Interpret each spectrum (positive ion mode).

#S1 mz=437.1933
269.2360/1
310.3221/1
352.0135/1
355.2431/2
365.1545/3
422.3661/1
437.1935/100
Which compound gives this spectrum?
Ion formula probably C24H30NaO6+. This scan alone may not settle the call. RT 13.5 min.

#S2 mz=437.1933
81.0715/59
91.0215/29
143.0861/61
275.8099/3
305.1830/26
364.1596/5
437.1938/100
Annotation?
Ion formula probably C24H30NaO6+. This scan alone may not settle the call. RT 13.5 min.

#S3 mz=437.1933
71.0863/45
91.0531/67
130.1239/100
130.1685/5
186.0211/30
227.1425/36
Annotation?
Ion formula probably C24H30NaO6+. This scan alone may not settle the call. RT 13.5 min.

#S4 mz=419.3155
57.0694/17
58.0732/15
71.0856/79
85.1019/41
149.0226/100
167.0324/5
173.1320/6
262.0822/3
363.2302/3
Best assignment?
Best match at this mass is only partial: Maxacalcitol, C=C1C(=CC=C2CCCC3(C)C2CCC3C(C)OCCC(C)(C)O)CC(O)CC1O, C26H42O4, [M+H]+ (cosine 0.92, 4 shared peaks). Formula candidates: C26H43O4+ (score 0.89, explains 75%). If right, neutral C26H42O4, [M+H]+. By mass alone: 173.1320 C13H17+, 85.1019 C6H13+, 71.0856 C5H11+, 57.0694 C4H9+. RT 13.5 min.

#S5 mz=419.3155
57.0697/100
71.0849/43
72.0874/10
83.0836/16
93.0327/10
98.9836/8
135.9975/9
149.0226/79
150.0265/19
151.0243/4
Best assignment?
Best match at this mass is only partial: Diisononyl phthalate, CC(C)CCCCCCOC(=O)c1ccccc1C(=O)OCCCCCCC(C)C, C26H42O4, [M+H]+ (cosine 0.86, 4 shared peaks). Formula candidates: C26H43O4+ (score 0.78, explains 58%). If right, neutral C26H42O4, [M+H]+. By mass alone: 71.0849 C5H11+, 57.0697 C4H9+. RT 13.5 min.

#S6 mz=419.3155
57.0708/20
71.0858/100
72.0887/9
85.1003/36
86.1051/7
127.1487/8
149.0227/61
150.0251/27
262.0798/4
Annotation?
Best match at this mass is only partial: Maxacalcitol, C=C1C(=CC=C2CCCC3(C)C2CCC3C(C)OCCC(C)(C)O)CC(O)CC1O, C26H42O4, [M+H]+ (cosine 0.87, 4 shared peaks). Formula candidates: C26H43O4+ (score 0.80, explains 58%). If right, neutral C26H42O4, [M+H]+. By mass alone: 127.1487 C9H19+, 85.1003 C6H13+, 71.0858 C5H11+. RT 13.5 min.

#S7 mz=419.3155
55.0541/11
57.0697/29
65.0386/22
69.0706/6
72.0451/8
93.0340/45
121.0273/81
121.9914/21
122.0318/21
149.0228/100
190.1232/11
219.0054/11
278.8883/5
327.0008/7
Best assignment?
C26H43O4+; most likely C26H42O4 as [M+H]+. No structure assigned. This scan alone may not settle the call. (p = 0.93). RT 13.5 min.
Candidates for C26H42O4 [M+H]+, with the chance of each: Diisononyl phthalate, CC(C)CCCCCCOC(=O)c1ccccc1C(=O)OCCCCCCC(C)C, p=30%; Bis(3,5,5-trimethylhexyl) phthalate, CC(CCOC(=O)c1ccccc1C(=O)OCCC(C)CC(C)(C)C)CC(C)(C)C, p=6%; Octyl decyl phthalate, CCCCCCCCCCOC(=O)c1ccccc1C(=O)OCCCCCCCC, p=5%; Dinonyl phthalate, CCCCCCCCCOC(=O)c1ccccc1C(=O)OCCCCCCCCC, p=3%; CC(C)CCCCCCCOC(=O)c1ccccc1C(=O)OCCCCCC(C)C, p=3%; other, p=53%

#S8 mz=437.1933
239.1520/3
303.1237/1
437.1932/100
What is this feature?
Ion formula probably C24H30NaO6+. This scan alone may not settle the call. RT 13.5 min.

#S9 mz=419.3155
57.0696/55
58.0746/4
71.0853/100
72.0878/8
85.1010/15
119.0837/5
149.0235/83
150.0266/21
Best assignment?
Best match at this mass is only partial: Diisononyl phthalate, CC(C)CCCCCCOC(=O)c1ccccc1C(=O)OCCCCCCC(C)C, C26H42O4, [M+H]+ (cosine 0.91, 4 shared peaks). Formula candidates: C26H43O4+ (score 0.85, explains 67%). If right, neutral C26H42O4, [M+H]+. By mass alone: 85.1010 C6H13+, 71.0853 C5H11+, 57.0696 C4H9+. RT 13.6 min.

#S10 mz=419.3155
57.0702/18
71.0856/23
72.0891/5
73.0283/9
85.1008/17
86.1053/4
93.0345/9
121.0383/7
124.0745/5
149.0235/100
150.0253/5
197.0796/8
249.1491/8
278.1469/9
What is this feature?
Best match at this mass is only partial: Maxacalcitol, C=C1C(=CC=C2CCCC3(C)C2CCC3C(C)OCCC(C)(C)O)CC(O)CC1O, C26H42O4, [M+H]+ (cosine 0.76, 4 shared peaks). Formula candidates: C26H43O4+ (score 0.84, explains 60%). If right, neutral C26H42O4, [M+H]+. By mass alone: 85.1008 C6H13+, 73.0283 C3H5O2+, 71.0856 C5H11+, 57.0702 C4H9+. RT 13.6 min.

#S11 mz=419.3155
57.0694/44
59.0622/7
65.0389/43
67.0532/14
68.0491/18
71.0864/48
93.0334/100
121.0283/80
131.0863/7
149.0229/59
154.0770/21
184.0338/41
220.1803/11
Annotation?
Tentatively Diisononyl phthalate, CC(C)CCCCCCOC(=O)c1ccccc1C(=O)OCCCCCCC(C)C or a related isomer (C26H42O4, [M+H]+). (p = 0.58). RT 13.6 min.
Candidates for C26H42O4 [M+H]+, with the chance of each: Diisononyl phthalate, CC(C)CCCCCCOC(=O)c1ccccc1C(=O)OCCCCCCC(C)C, p=58%; CC(C)CCCCCCCOC(=O)c1ccccc1C(=O)OCCCCCC(C)C, p=6%; Dinonyl phthalate, CCCCCCCCCOC(=O)c1ccccc1C(=O)OCCCCCCCCC, p=5%; Bis(3,5,5-trimethylhexyl) phthalate, CC(CCOC(=O)c1ccccc1C(=O)OCCC(C)CC(C)(C)C)CC(C)(C)C, p=5%; CC(C)CCCCCCCCOC(=O)c1ccccc1C(=O)OCCCCC(C)C, p=4%; other, p=22%

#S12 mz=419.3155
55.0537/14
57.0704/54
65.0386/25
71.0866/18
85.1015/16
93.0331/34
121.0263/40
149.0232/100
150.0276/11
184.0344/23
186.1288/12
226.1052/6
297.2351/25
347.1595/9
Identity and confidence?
Tentatively Diisononyl phthalate, CC(C)CCCCCCOC(=O)c1ccccc1C(=O)OCCCCCCC(C)C or a related isomer (C26H42O4, [M+H]+). Class: Benzene and substituted derivatives. (p = 0.58). RT 13.6 min.
Candidates for C26H42O4 [M+H]+, with the chance of each: Diisononyl phthalate, CC(C)CCCCCCOC(=O)c1ccccc1C(=O)OCCCCCCC(C)C, p=58%; CC(C)CCCCCCCOC(=O)c1ccccc1C(=O)OCCCCCC(C)C, p=6%; Dinonyl phthalate, CCCCCCCCCOC(=O)c1ccccc1C(=O)OCCCCCCCCC, p=5%; Bis(3,5,5-trimethylhexyl) phthalate, CC(CCOC(=O)c1ccccc1C(=O)OCCC(C)CC(C)(C)C)CC(C)(C)C, p=5%; CC(C)CCCCCCCCOC(=O)c1ccccc1C(=O)OCCCCC(C)C, p=4%; other, p=22%

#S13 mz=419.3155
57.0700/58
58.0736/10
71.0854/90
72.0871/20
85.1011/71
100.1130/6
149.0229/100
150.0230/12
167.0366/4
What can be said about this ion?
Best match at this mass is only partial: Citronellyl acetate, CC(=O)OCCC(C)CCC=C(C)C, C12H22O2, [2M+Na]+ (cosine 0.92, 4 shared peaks). Formula candidates: C26H43O4+ (score 0.75, explains 64%). If right, neutral C26H42O4, [M+H]+. By mass alone: 85.1011 C6H13+, 71.0854 C5H11+, 57.0700 C4H9+. RT 13.7 min.

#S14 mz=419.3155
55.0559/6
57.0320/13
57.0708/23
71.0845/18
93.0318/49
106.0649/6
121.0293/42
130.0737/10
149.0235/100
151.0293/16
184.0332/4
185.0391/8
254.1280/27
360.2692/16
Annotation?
Tentatively Diisononyl phthalate, CC(C)CCCCCCOC(=O)c1ccccc1C(=O)OCCCCCCC(C)C or a related isomer (C26H42O4, [M+H]+). (p = 0.61). RT 13.7 min.
Candidates for C26H42O4 [M+H]+, with the chance of each: Diisononyl phthalate, CC(C)CCCCCCOC(=O)c1ccccc1C(=O)OCCCCCCC(C)C, p=17%; Octyl decyl phthalate, CCCCCCCCCCOC(=O)c1ccccc1C(=O)OCCCCCCCC, p=7%; CC(C)CCCCCCCCOC(=O)c1ccccc1C(=O)OCCCCC(C)C, p=5%; bis(4,6-dimethylheptyl) benzene-1,2-dicarboxylate, CC(C)CC(C)CCCOC(=O)c1ccccc1C(=O)OCCCC(C)CC(C)C, p=3%; CC(C)CCCCCCCOC(=O)c1ccccc1C(=O)OCCCCCC(C)C, p=3%; other, p=65%

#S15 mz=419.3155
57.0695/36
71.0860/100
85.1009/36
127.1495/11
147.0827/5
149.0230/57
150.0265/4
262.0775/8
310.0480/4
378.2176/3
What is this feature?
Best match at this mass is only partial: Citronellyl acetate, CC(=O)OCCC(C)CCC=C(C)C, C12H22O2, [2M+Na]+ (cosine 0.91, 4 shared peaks). Formula candidates: C26H43O4+ (score 0.76, explains 63%). If right, neutral C26H42O4, [M+H]+. By mass alone: 85.1009 C6H13+, 71.0860 C5H11+, 57.0695 C4H9+. RT 13.7 min.

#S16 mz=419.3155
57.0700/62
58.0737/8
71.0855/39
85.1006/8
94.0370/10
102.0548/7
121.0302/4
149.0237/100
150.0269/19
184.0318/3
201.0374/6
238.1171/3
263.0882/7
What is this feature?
Tentatively Diisononyl phthalate, CC(C)CCCCCCOC(=O)c1ccccc1C(=O)OCCCCCCC(C)C or a related isomer (C26H42O4, [M+H]+). Class: Benzene and substituted derivatives. This scan alone may not settle the call. (p = 0.65). RT 13.7 min.
Candidates for C26H42O4 [M+H]+, with the chance of each: Diisononyl phthalate, CC(C)CCCCCCOC(=O)c1ccccc1C(=O)OCCCCCCC(C)C, p=34%; Bis(3,5,5-trimethylhexyl) phthalate, CC(CCOC(=O)c1ccccc1C(=O)OCCC(C)CC(C)(C)C)CC(C)(C)C, p=8%; CC(C)CCCCCCCOC(=O)c1ccccc1C(=O)OCCCCCC(C)C, p=6%; Dinonyl phthalate, CCCCCCCCCOC(=O)c1ccccc1C(=O)OCCCCCCCCC, p=3%; bis(2,6-dimethylheptyl) benzene-1,2-dicarboxylate, CC(C)CCCC(C)COC(=O)c1ccccc1C(=O)OCC(C)CCCC(C)C, p=3%; other, p=46%

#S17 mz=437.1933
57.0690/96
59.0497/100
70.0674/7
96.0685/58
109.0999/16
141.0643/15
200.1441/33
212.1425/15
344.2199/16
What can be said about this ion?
Tentatively Estriol triacetate, CC(=O)Oc1ccc2c(c1)CCC1C2CCC2(C)C1CC(OC(C)=O)C2OC(C)=O (C24H30O6, [M+Na]+). This scan alone may not settle the call. (p = 0.65). RT 13.7 min.
Candidates for C24H30O6 [M+Na]+, with the chance of each: Estriol triacetate, CC(=O)Oc1ccc2c(c1)CCC1C2CCC2(C)C1CC(OC(C)=O)C2OC(C)=O, p=65%; other, p=35%

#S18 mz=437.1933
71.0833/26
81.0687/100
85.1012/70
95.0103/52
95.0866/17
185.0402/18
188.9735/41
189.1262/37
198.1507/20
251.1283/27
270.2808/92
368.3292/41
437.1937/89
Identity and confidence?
Ion formula probably C24H30NaO6+. This scan alone may not settle the call. RT 13.7 min.

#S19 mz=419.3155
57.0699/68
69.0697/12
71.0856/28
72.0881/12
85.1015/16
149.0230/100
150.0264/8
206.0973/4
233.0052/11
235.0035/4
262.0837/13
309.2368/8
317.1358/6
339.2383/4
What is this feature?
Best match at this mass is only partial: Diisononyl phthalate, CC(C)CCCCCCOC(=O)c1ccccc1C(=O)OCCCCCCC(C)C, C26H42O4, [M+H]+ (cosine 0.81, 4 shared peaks). Formula candidates: C26H43O4+ (score 0.70, explains 52%). If right, neutral C26H42O4, [M+H]+. By mass alone: 85.1015 C6H13+, 71.0856 C5H11+, 69.0697 C5H9+, 57.0699 C4H9+. RT 13.7 min.

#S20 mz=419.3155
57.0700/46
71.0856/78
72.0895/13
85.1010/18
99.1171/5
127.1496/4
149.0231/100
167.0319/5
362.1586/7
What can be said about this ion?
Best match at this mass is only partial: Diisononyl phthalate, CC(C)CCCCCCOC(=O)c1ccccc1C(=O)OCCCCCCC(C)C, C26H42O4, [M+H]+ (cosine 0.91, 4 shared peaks). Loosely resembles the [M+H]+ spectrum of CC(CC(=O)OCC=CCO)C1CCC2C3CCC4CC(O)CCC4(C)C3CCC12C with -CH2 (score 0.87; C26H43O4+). Formula candidates: C26H43O4+ (score 0.78, explains 68%). If right, neutral C26H42O4, [M+H]+. By mass alone: 85.1010 C6H13+, 71.0856 C5H11+, 57.0700 C4H9+. RT 13.7 min.

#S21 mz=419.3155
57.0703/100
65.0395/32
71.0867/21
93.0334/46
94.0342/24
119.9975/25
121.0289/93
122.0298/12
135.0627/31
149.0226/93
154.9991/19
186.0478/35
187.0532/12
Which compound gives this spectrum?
Tentatively Diisononyl phthalate, CC(C)CCCCCCOC(=O)c1ccccc1C(=O)OCCCCCCC(C)C or a related isomer (C26H42O4, [M+H]+). (p = 0.58). RT 13.7 min.
Candidates for C26H42O4 [M+H]+, with the chance of each: Diisononyl phthalate, CC(C)CCCCCCOC(=O)c1ccccc1C(=O)OCCCCCCC(C)C, p=58%; CC(C)CCCCCCCOC(=O)c1ccccc1C(=O)OCCCCCC(C)C, p=6%; Dinonyl phthalate, CCCCCCCCCOC(=O)c1ccccc1C(=O)OCCCCCCCCC, p=5%; Bis(3,5,5-trimethylhexyl) phthalate, CC(CCOC(=O)c1ccccc1C(=O)OCCC(C)CC(C)(C)C)CC(C)(C)C, p=5%; CC(C)CCCCCCCCOC(=O)c1ccccc1C(=O)OCCCCC(C)C, p=4%; other, p=22%

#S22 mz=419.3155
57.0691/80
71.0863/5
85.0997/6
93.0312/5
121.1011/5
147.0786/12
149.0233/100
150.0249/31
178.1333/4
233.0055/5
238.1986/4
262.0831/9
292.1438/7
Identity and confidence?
The ion is C26H43O4+. This scan alone may not settle the call. (p = 0.98). RT 13.7 min.
Candidates for C26H42O4 [M+H]+, with the chance of each: Diisononyl phthalate, CC(C)CCCCCCOC(=O)c1ccccc1C(=O)OCCCCCCC(C)C, p=23%; Maxacalcitol, C=C1C(=CC=C2CCCC3(C)C2CCC3C(C)OCCC(C)(C)O)CC(O)CC1O, p=9%; other, p=68%

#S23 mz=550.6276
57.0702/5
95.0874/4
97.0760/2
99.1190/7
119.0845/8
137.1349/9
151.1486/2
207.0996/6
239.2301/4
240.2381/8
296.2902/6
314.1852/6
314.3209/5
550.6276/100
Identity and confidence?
The ion is C38H80N+. This scan alone may not settle the call. RT 13.7 min.

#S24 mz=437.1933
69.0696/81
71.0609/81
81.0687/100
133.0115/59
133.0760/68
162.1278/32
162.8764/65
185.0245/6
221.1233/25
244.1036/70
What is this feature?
Ion formula probably C24H30NaO6+. This scan alone may not settle the call. Much of the strong signal is not assigned to this ion. RT 13.8 min.

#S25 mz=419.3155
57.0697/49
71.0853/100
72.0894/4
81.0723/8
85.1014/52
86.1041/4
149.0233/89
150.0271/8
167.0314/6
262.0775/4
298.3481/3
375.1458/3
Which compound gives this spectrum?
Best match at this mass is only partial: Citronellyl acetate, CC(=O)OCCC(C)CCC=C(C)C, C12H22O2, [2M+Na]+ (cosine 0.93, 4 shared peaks). Formula candidates: C26H43O4+ (score 0.76, explains 61%). If right, neutral C26H42O4, [M+H]+. By mass alone: 85.1014 C6H13+, 71.0853 C5H11+, 57.0697 C4H9+. RT 13.8 min.

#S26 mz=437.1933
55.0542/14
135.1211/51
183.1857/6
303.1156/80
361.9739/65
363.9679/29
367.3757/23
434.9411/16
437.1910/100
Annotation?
Ion formula probably C24H30NaO6+. This scan alone may not settle the call. RT 13.8 min.

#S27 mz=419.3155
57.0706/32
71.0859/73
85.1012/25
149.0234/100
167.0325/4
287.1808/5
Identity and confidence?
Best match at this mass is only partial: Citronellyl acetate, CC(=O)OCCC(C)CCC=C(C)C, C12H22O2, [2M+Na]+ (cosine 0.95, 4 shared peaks). Formula candidates: C26H43O4+ (score 0.85, explains 75%). If right, neutral C26H42O4, [M+H]+. By mass alone: 85.1012 C6H13+, 71.0859 C5H11+, 57.0706 C4H9+. RT 13.8 min.

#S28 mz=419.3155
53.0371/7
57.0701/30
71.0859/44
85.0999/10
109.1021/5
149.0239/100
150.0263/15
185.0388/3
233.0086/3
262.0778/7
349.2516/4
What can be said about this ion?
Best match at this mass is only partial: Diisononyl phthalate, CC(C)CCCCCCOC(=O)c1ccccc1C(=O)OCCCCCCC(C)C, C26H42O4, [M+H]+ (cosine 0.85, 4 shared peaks). Formula candidates: C26H43O4+ (score 0.79, explains 60%). If right, neutral C26H42O4, [M+H]+. By mass alone: 71.0859 C5H11+, 57.0701 C4H9+. RT 13.8 min.

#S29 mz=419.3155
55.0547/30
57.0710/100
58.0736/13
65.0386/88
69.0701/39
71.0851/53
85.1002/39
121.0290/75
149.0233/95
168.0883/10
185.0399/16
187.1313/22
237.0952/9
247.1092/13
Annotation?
Tentatively Diisononyl phthalate, CC(C)CCCCCCOC(=O)c1ccccc1C(=O)OCCCCCCC(C)C or a related isomer (C26H42O4, [M+H]+). Class: Benzene and substituted derivatives. (p = 0.57). RT 13.8 min.
Candidates for C26H42O4 [M+H]+, with the chance of each: Diisononyl phthalate, CC(C)CCCCCCOC(=O)c1ccccc1C(=O)OCCCCCCC(C)C, p=57%; CC(C)CCCCCCCOC(=O)c1ccccc1C(=O)OCCCCCC(C)C, p=6%; Dinonyl phthalate, CCCCCCCCCOC(=O)c1ccccc1C(=O)OCCCCCCCCC, p=5%; Bis(3,5,5-trimethylhexyl) phthalate, CC(CCOC(=O)c1ccccc1C(=O)OCCC(C)CC(C)(C)C)CC(C)(C)C, p=5%; CC(C)CCCCCCCCOC(=O)c1ccccc1C(=O)OCCCCC(C)C, p=4%; other, p=23%

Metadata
Organism: Tunicata
MS platform: 6545 Q-TOF LC/MS
Preparation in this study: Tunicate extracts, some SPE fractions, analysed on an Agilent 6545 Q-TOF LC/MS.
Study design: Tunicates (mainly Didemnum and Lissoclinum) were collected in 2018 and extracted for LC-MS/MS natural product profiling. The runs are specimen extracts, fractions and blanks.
Method: Agilent 6545 Q-TOF LC/MS
Material: tunicate
Title: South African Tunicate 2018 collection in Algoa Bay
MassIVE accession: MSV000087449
